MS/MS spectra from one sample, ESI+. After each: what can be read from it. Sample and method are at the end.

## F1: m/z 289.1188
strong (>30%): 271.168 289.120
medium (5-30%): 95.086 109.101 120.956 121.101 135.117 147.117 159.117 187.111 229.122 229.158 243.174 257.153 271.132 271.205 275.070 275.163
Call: Fragments with one fitting formula: 159.117 C12H15+, 147.117 C11H15+, 135.117 C10H15+, 121.101 C9H13+, 109.101 C8H13+, 95.086 C7H11+. Eluted at 1091 s.

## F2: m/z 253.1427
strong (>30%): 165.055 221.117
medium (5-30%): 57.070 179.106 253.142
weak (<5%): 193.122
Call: Likely formula C14H20O4 ([M+H]+, ion C14H21O4+). This scan alone may not settle the call. (p = 0.78). Eluted at 1104 s.
Fragment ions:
- 57.070 C4H9+
- 165.055 C9H9O3+ (C5H12O lost)
- 179.106 C11H15O2+ (C3H6O2 lost)
- 221.117 C13H17O3+ (CH4O lost)
- 253.142 precursor

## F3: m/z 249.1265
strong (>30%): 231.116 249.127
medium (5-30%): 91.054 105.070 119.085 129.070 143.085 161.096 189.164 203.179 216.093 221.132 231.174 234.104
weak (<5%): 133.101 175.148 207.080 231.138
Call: Tentative composition C10H21N2O3S+. The call may need more than this one scan. (p = 0.55). Eluted at 1091 s.
Fragment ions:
- 91.054 C7H7+
- 105.070 C8H9+
- 119.085 C9H11+
- 129.070 C10H9+
- 133.101 C10H13+
- 207.080 C7H15N2O3S+ (C3H6 lost)
- 221.132 C9H21N2O2S+ (CO lost)
- 231.116 C10H19N2O2S+ (H2O lost)
- 249.127 precursor

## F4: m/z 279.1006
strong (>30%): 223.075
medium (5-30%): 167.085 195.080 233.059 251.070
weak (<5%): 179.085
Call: Likely formula C18H14O3 ([M+H]+, ion C18H15O3+). (p = 0.83). Eluted at 1098 s.
Candidates, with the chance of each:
- 2-ethoxy-3-phenylnaphthalene-1,4-dione, CCOC1=C(c2ccccc2)C(=O)c2ccccc2C1=O as [M+H]+: 0.49
- 2-ethoxy-6-phenylnaphthalene-1,4-dione, CCOC1=CC(=O)c2cc(-c3ccccc3)ccc2C1=O as [M+H]+: 0.07
- ethyl 2-[3-(2-hydroxyphenyl)prop-2-enoyl]benzoate, CCOC(=O)c1ccccc1C(=O)C=Cc1ccccc1O as [M+H-H2O]+: 0.04
- CCOC1=C(c2ccccc2)C(=O)C(=O)c2ccccc21 as [M+H]+ (in silico): 0.03
- other: 0.37
Fragment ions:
- 167.085 C13H11+
- 179.085 C14H11+
- 195.080 C14H11O+ (C4H4O2 lost)
- 223.075 C15H11O2+ (C3H4O lost)
- 233.059 C16H9O2+ (C2H6O lost)
- 251.070 C16H11O3+ (C2H4 lost)

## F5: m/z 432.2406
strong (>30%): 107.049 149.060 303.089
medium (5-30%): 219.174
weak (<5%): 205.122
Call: Tentative composition C21H38NO6S+. (p = 0.66). Eluted at 1093 s.
Candidates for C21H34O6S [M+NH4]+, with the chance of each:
- CC(C)(C)c1cc(CCC(=O)OCCCCS(=O)(=O)O)cc(C(C)(C)C)c1O (in silico): 0.16
- other: 0.84
Fragment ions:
- 107.049 C7H7O+
- 149.060 C9H9O2+
- 219.174 C15H23O+
- 303.089 C13H19O6S+

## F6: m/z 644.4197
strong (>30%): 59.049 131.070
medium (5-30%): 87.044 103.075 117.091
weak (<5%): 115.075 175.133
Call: Likely formula C30H58O13 ([M+NH4]+, ion C30H62NO13+). (p = 0.89). Eluted at 1100 s.
Fragment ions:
- 59.049 C3H7O+
- 87.044 C4H7O2+
- 103.075 C5H11O2+
- 117.091 C6H13O2+
- 131.070 C6H11O3+
- 175.133 C9H19O3+

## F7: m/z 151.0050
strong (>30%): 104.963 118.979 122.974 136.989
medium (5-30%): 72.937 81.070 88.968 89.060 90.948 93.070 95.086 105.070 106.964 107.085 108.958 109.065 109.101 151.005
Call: Likely inorganic or metal-containing ion. (p = 0.80). Eluted at 1096 s.

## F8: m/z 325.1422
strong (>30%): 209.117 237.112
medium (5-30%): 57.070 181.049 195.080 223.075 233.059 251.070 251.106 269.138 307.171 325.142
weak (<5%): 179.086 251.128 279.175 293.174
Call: Likely calcium adduct ion: CaC14H25N2O4+. (p = 0.59). Eluted at 1097 s.

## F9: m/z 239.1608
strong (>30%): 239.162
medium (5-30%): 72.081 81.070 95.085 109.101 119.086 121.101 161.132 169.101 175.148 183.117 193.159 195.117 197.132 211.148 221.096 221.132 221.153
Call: Fragments with one fitting formula: 72.081 C4H10N+. Eluted at 1091 s.

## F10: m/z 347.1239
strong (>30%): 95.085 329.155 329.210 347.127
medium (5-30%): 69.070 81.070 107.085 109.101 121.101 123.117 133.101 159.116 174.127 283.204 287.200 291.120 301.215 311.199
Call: Tentative composition C20H20NaO4+. Another ion of the same compound would help confirm this. Eluted at 1098 s.

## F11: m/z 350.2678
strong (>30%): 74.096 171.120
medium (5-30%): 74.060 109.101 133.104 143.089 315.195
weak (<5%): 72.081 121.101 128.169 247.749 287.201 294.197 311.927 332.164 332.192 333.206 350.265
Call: Fragments with one fitting formula: 109.101 C8H13+, 74.096 C4H12N+, 74.060 C3H8NO+. Eluted at 1104 s.

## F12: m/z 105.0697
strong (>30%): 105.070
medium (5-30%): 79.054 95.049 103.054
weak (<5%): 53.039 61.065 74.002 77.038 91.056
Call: The ion is C8H9+. Eluted at 1101 s.

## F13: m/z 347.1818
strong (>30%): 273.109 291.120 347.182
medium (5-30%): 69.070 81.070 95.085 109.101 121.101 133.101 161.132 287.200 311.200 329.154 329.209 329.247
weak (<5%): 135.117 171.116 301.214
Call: Tentative composition C18H28NaO5+. (p = 0.68). Eluted at 1106 s.
Fragment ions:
- 69.070 C5H9+
- 81.070 C6H9+
- 95.085 C7H11+
- 109.101 C8H13+
- 121.101 C9H13+
- 133.101 C10H13+
- 135.117 C10H15+
- 161.132 C12H17+
- 171.116 C13H15+
- 273.109 C14H18NaO4+ (C4H10O lost)
- 291.120 C14H20NaO5+ (C4H8 lost)
- 347.182 precursor

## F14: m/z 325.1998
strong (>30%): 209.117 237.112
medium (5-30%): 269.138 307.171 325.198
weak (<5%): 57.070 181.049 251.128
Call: Likely formula C18H28O5 ([M+H]+, ion C18H29O5+). (p = 0.82). Eluted at 1094 s.
Fragment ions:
- 57.070 C4H9+
- 209.117 C12H17O3+
- 237.112 C13H17O4+ (C5H12O lost)
- 269.138 C14H21O5+ (C4H8 lost)
- 325.198 precursor

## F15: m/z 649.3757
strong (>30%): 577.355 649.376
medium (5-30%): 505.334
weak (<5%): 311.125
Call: Tentative composition C30H58NaO13+. (p = 0.52). Eluted at 1094 s.

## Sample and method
MS platform: Q Exactive HF
This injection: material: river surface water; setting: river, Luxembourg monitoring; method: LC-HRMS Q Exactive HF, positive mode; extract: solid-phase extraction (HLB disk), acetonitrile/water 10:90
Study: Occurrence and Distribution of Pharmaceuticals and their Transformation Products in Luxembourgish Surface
